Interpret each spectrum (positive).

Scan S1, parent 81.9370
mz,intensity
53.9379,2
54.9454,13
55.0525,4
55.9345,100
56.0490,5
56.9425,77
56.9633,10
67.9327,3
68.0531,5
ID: Likely inorganic or metal-containing ion. Confidence 0.80. Eluted at 256 s.

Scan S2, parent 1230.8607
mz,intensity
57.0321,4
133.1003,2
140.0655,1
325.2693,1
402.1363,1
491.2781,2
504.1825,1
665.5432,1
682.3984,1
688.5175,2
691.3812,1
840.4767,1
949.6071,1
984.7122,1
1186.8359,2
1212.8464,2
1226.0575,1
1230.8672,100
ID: Mass differences fit H2O to 1212.8464. Fragments with one fitting formula: 57.0321 C3H5O+. Eluted at 234 s.

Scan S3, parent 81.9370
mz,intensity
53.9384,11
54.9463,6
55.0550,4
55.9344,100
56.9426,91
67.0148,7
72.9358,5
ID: Likely inorganic or metal-containing ion. Confidence 0.80. Eluted at 260 s.

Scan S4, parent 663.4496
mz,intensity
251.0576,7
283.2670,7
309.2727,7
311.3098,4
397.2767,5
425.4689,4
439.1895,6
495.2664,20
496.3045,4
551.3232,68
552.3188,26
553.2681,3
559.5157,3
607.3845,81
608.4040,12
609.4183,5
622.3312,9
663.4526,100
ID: Likely Tris(2,4-di-tert-butylphenyl)phosphate, CC(C)(C)c1ccc(OP(=O)(Oc2ccc(C(C)(C)C)cc2C(C)(C)C)Oc2ccc(C(C)(C)C)cc2C(C)(C)C)c(C(C)(C)C)c1 (C42H63O4P, [M+H]+). Class: Organic phosphoric acids and derivatives. Confidence 0.73. Eluted at 231 s.
Assigned peaks: 663.4526 = C42H64O4P+ (precursor); 607.3845 = C38H56O4P+ loss of C4H8; 551.3232 = C34H48O4P+; 495.2664 = C30H40O4P+
Chance of each structure for C42H63O4P [M+H]+: Tris(2,4-di-tert-butylphenyl)phosphate, CC(C)(C)c1ccc(OP(=O)(Oc2ccc(C(C)(C)C)cc2C(C)(C)C)Oc2ccc(C(C)(C)C)cc2C(C)(C)C)c(C(C)(C)C)c1 (0.73); none of these (0.27)

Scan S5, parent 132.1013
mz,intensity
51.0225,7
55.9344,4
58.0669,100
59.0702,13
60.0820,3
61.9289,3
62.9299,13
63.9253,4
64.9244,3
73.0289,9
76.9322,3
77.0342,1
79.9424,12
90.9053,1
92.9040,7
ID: The ion is C6H14NO2+. A better scan would help confirm this. Some main peaks are unassigned, so the spectrum may be mixed. Eluted at 243 s.

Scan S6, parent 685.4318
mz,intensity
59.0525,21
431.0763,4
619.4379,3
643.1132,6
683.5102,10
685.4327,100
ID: The ion is C42H63NaO4P+. This ion alone may not settle the call. Eluted at 240 s.

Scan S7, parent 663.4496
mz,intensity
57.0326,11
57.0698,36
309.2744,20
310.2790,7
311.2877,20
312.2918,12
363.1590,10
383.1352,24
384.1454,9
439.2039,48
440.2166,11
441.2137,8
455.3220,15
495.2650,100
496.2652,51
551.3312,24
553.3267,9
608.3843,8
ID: Likely formula C42H63O4P ([M+H]+, ion C42H64O4P+). Class: Organic phosphoric acids and derivatives. Confidence 0.86. Eluted at 231 s.
Assigned peaks: 551.3312 = C34H48O4P+; 495.2650 = C30H40O4P+; 441.2137 = C26H34O4P+; 439.2039 = C26H32O4P+; 57.0698 = C4H9+; 57.0326 = C3H5O+
Chance of each structure for C42H63O4P [M+H]+: Tris(2,4-di-tert-butylphenyl)phosphate, CC(C)(C)c1ccc(OP(=O)(Oc2ccc(C(C)(C)C)cc2C(C)(C)C)Oc2ccc(C(C)(C)C)cc2C(C)(C)C)c(C(C)(C)C)c1 (0.21); tris(2,3-ditert-butylphenyl) phosphate, CC(C)(C)c1cccc(OP(=O)(Oc2cccc(C(C)(C)C)c2C(C)(C)C)Oc2cccc(C(C)(C)C)c2C(C)(C)C)c1C(C)(C)C (0.10); tris(2,6-ditert-butylphenyl) phosphate, CC(C)(C)c1cccc(C(C)(C)C)c1OP(=O)(Oc1c(C(C)(C)C)cccc1C(C)(C)C)Oc1c(C(C)(C)C)cccc1C(C)(C)C (0.05); none of these (0.64)

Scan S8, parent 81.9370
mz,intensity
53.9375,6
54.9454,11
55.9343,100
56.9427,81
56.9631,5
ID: Likely inorganic or metal-containing ion. Confidence 0.80. Eluted at 252 s.

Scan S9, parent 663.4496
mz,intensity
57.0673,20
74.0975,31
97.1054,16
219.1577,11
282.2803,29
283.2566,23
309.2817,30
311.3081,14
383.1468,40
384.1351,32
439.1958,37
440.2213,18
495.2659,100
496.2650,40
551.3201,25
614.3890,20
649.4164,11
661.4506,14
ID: The ion is C42H64O4P+. Some main peaks are unassigned, so the spectrum may be mixed. Eluted at 239 s.

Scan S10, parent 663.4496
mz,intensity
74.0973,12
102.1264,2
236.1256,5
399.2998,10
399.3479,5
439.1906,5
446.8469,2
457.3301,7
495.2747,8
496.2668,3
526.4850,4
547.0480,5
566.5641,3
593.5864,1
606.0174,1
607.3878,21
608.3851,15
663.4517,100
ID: The ion is C42H64O4P+. A better scan would help confirm this. Eluted at 239 s.

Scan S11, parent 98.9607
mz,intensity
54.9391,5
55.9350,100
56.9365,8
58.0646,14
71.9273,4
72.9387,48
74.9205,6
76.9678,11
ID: Likely inorganic or metal-containing ion. Confidence 0.80. Eluted at 244 s.

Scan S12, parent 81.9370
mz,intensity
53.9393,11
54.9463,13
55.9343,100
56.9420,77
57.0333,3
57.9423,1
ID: Likely inorganic or metal-containing ion. Confidence 0.80. Eluted at 247 s.

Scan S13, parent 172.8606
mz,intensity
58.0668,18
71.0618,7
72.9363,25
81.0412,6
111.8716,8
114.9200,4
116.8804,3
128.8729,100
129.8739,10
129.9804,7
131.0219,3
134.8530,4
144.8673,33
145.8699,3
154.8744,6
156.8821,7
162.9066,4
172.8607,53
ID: Likely inorganic or metal-containing ion. Confidence 0.80. Eluted at 247 s.

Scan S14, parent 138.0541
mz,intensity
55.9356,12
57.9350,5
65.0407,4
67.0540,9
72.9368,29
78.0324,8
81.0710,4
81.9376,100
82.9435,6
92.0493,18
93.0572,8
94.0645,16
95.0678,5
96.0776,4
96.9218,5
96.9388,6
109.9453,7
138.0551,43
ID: Ion formula probably C7H8NO2+. Some main peaks are unassigned, so the spectrum may be mixed. Eluted at 244 s.

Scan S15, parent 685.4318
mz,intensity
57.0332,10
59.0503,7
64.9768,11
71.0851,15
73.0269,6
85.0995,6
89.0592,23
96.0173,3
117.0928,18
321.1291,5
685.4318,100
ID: The ion is C42H63NaO4P+. This ion alone may not settle the call. Eluted at 232 s.

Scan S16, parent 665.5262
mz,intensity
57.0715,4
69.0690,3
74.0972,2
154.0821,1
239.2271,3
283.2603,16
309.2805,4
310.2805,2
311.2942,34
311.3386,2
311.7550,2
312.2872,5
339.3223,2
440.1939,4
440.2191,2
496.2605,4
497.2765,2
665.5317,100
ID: Fragments with one fitting formula: 74.0972 C4H12N+, 69.0690 C5H9+. Eluted at 233 s.

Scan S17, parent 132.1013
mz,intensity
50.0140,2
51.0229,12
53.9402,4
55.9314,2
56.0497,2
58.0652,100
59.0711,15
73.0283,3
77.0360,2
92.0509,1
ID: Likely formula C6H13NO2 ([M+H]+, ion C6H14NO2+). Confidence 0.73. Eluted at 260 s.
Assigned peaks: 58.0652 = C3H8N+ loss of C3H6O2; 51.0229 = C4H3+ loss of C2H11NO2
Chance of each structure: Alanine betaine, CC(C(=O)[O-])[N+](C)(C)C as [M+H]+ (0.16); (2-methoxy-2-oxoethyl)-trimethylazanium, COC(=O)C[N+](C)(C)C as [M]+ (0.07); Beta-alanine betaine, C[N+](C)(C)CCC(=O)[O-] as [M+H]+ (0.04); (3-hydroxy-2-oxopropyl)-trimethylazanium, C[N+](C)(C)CC(=O)CO as [M]+ (0.04); none of these (0.69)

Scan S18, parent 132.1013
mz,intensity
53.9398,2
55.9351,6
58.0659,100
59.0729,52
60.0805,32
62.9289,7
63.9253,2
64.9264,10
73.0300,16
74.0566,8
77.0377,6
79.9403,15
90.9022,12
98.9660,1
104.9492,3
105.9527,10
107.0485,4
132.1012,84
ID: Likely formula C6H13NO2 ([M+H]+, ion C6H14NO2+). A better scan would help confirm this. Confidence 0.85. Eluted at 247 s.
Assigned peaks: 132.1012 = C6H14NO2+ (precursor); 60.0805 = C3H10N+ loss of C3H4O2; 58.0659 = C3H8N+ loss of C3H6O2

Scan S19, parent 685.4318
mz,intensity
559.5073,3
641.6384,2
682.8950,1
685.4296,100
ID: The ion is C42H63NaO4P+. This ion alone may not settle the call. Eluted at 231 s.

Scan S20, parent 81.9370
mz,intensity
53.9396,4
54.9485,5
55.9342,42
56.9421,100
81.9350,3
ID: Likely inorganic or metal-containing ion. Confidence 0.80. Eluted at 262 s.

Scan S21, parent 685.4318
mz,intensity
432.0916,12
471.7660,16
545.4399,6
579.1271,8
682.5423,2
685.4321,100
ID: Ion formula probably C42H63NaO4P+. This ion alone may not settle the call. Eluted at 240 s.

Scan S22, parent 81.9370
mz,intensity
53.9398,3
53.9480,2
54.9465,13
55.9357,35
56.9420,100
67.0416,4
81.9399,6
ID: Likely inorganic or metal-containing ion. Confidence 0.80. Eluted at 258 s.

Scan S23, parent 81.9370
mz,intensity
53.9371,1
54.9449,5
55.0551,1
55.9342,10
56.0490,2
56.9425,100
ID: Likely inorganic or metal-containing ion. Confidence 0.80. Eluted at 252 s.

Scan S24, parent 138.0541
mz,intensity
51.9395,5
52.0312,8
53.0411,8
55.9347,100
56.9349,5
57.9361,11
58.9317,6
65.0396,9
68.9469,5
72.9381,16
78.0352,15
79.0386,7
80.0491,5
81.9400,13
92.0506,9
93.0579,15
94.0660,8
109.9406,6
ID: The ion is C7H8NO2+. A better scan would help confirm this. Some main peaks are unassigned, so the spectrum may be mixed. Eluted at 244 s.

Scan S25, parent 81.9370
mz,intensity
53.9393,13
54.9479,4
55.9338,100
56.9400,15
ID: Likely inorganic or metal-containing ion. Confidence 0.80. Eluted at 258 s.

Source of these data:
Organism or sample type: Antarctic bacteria
Mass spectrometer: Agilent QTOF
Study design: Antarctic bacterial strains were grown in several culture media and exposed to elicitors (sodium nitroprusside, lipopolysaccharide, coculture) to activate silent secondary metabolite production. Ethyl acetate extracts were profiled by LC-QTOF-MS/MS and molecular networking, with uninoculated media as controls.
Treatment: sodium nitroprusside (SNP)
Data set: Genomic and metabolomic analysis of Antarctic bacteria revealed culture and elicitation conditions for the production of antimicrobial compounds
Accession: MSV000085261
